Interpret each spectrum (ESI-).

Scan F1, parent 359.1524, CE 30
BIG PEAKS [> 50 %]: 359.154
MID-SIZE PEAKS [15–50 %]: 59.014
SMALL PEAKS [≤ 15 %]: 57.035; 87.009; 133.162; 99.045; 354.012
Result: Ion formula probably C17H25O8-. The selected precursor is its M+2 isotope peak. The spectrum may be mixed. RT = 6.1 min

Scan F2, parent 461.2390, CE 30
BIG PEAKS [> 50 %]: 59.014 [C2H3O2-]
MID-SIZE PEAKS [15–50 %]: 87.009 [C3H3O3-]; 97.066 [C6H9O-]; 53.716; 74.829; 192.588; 145.661; 50.161
Result: Ion formula probably C22H37O10-. The spectrum may be mixed. RT = 6.1 min

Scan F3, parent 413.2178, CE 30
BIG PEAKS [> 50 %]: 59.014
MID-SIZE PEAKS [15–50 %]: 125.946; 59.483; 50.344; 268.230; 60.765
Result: Ion formula probably C21H33O8-. Much of the strong signal is not assigned to this ion. The spectrum may be mixed. RT = 6.1 min

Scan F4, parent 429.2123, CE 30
BIG PEAKS [> 50 %]: 429.214 [precursor]; 59.014 [C2H3O2-]
MID-SIZE PEAKS [15–50 %]: 87.009 [C3H3O3-]; 229.966
SMALL PEAKS [≤ 15 %]: 102.969; 75.873; 394.692; 330.834; 368.157
Result: Ion formula probably C21H33O9-. A better scan would help confirm this. The spectrum may be mixed. RT = 6.1 min

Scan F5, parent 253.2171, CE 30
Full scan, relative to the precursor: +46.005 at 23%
BIG PEAKS [> 50 %]: 253.217 [precursor]; 209.155 [C13H21O2-]
SMALL PEAKS [≤ 15 %]: 79.766; 240.055; 206.523; 53.092; 71.624
Result: Ion C16H29O2-, likely [M-H]- of C16H30O2; structure open. A better scan would help confirm this. RT = 6.1 min

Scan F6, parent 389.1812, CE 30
BIG PEAKS [> 50 %]: 59.014 [C2H3O2-]
SMALL PEAKS [≤ 15 %]: 110.312; 138.483; 207.987; 91.539; 63.242
Result: Composition C18H29O9-; not identified further. A better scan would help confirm this. The spectrum may be mixed. RT = 6.1 min

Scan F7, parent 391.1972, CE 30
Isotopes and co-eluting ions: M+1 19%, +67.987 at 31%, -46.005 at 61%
BIG PEAKS [> 50 %]: 59.014 [C2H3O2-]
MID-SIZE PEAKS [15–50 %]: 87.009 [C3H3O3-]; 58.260; 62.307
Result: Ion formula probably C18H31O9-. RT = 6.1 min

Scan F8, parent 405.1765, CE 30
BIG PEAKS [> 50 %]: 59.014 [C2H3O2-]
MID-SIZE PEAKS [15–50 %]: 345.338
SMALL PEAKS [≤ 15 %]: 213.999; 181.182
Result: Composition C18H29O10-; not identified further. A better scan would help confirm this. The spectrum may be mixed. RT = 6.1 min

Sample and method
Source: Caenorhabditis elegans
MS platform: Thermo Orbitrap ID-X Tribrid
Preparation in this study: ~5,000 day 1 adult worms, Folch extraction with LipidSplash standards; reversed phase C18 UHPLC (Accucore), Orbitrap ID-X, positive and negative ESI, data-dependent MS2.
Time: day 1 adult
Genotype: wild type
Material: whole worms (day 1 adults)
Method: negative mode lipidomics, C18
Medium: NGM plates with OP50, 51 mM NaCl
Study: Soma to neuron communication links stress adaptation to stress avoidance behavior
